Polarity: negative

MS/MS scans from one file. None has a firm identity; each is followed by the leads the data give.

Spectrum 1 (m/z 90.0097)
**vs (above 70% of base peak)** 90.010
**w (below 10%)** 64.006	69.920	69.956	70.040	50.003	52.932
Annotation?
Best ion formula, uncertain: C4N3-.

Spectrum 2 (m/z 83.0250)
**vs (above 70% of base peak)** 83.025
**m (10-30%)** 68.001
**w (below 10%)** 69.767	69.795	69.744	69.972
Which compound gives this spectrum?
C3H3N2O-; most likely C3H4N2O as [M-H]-. No structure assigned.
Annotated peaks: m/z 68.001 C2N2O-•; m/z 83.025 C3H3N2O- (precursor)

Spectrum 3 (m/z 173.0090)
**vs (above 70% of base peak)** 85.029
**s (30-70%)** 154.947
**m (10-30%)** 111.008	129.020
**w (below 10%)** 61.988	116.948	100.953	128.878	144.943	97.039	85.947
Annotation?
Best ion formula, uncertain: C6H5O6-. This spectrum alone may not be enough to confirm it.
Annotated peaks: m/z 85.029 C4H5O2- loss of C2O4; m/z 111.008 C5H3O3- loss of CH2O3; m/z 129.020 C5H5O4- loss of CO2
Candidates, with the chance of each: Citric acid, O=C(O)CC(O)(CC(=O)O)C(=O)O as [M-H-H2O]-: 5%; 4-hydroxy-2,6-dioxooxane-4-carboxylic acid, O=C1CC(O)(C(=O)O)CC(=O)O1 as [M-H]- (in silico): 3%; Aconitic acid, O=C(O)C=C(CC(=O)O)C(=O)O as [M-H]-: 3%; other: 89%

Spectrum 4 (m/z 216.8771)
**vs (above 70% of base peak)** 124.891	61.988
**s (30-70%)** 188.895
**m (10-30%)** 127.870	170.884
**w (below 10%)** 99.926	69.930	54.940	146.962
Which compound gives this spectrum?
Likely inorganic or metal-containing ion.

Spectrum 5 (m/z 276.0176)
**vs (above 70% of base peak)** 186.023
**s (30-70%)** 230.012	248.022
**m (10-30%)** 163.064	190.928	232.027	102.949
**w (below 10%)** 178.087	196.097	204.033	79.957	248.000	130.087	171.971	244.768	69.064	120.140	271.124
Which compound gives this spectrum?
Best ion formula, uncertain: C9H10NO7S-.
Annotated peaks: m/z 186.023 C7H8NO3S- loss of C2H2O4; m/z 230.012 C8H8NO5S- loss of CH2O2; m/z 248.022 C8H10NO6S- loss of CO

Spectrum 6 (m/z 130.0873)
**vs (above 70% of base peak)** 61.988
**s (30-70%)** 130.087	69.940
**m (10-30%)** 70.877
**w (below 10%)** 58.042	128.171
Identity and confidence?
Ion formula C6H12NO2-; adduct and structure open. Some main peaks are unassigned, so the spectrum may be mixed.

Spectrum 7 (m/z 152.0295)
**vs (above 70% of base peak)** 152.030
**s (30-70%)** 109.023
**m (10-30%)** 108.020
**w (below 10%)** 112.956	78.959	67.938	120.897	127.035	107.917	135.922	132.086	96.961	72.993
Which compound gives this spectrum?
Neutral losses: HNCO to 109.023.

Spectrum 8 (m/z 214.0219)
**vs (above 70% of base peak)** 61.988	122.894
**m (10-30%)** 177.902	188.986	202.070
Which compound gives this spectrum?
Likely inorganic or metal-containing ion.

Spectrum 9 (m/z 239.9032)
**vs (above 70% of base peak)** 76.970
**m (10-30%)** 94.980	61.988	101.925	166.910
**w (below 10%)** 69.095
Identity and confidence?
Likely inorganic or metal-containing ion.

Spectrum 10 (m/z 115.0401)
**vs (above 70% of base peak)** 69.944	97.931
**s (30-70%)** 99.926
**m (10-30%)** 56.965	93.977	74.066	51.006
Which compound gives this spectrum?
C5H7O3-; most likely C5H8O3 as [M-H]-. No structure assigned.

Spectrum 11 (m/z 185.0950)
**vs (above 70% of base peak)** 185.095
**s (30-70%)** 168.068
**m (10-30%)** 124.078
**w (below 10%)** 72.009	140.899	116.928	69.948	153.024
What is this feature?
Neutral losses: NH3 to 168.068.

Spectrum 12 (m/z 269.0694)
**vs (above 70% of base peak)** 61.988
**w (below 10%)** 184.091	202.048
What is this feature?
Tentative formulas, best first: C11H14N2O4P- (score 0.37, explains 55%).

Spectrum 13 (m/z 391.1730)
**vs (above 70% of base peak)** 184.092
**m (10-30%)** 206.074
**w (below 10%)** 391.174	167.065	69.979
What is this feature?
Tentative formulas, best first: C20H28ClN4S- (score 0.20, explains 81%).

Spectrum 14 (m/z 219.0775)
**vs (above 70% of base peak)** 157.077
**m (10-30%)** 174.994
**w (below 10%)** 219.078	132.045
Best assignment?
C11H11N2O3-; most likely C11H12N2O3 as [M-H]-. No structure assigned.
Annotated peaks: m/z 157.077 C10H9N2- loss of CH2O3; m/z 219.078 C11H11N2O3- (precursor)

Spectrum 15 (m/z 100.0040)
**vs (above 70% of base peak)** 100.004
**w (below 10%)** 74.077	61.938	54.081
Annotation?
Best ion formula, uncertain: C3H2NO3-.

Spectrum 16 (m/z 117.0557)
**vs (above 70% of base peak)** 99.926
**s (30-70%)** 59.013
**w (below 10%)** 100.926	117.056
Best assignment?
Ion formula C5H9O3-; adduct and structure open.

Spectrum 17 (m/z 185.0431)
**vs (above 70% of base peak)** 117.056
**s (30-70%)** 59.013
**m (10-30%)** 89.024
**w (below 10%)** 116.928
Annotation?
No confident match or formula.

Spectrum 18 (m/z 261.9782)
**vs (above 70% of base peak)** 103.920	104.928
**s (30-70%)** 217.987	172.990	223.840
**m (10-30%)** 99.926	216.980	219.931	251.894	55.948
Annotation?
Likely inorganic or metal-containing ion.

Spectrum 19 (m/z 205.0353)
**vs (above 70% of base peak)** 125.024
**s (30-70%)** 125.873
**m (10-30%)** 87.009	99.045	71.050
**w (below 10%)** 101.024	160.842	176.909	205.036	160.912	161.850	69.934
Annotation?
[M-H]- of C7H10O7; best candidate, uncertain: 2-methylcitrate, CC(C(=O)O)C(O)(CC(=O)O)C(=O)O.
Annotated peaks: m/z 71.050 C4H7O- loss of C3H2O6; m/z 87.009 C3H3O3- loss of C4H6O4; m/z 99.045 C5H7O2- loss of C2H2O5; m/z 101.024 C4H5O3- loss of C3H4O4; m/z 125.024 C6H5O3- loss of CH4O4; m/z 205.036 C7H9O7- (precursor)
Candidates for C7H10O7 [M-H]-, with the chance of each: 2-methylcitrate, CC(C(=O)O)C(O)(CC(=O)O)C(=O)O: 68%; 2-methylisocitrate, CC(O)(C(=O)O)C(CC(=O)O)C(=O)O: 4%; Homocitric acid, O=C(O)CCC(O)(CC(=O)O)C(=O)O: 4%; other: 24%
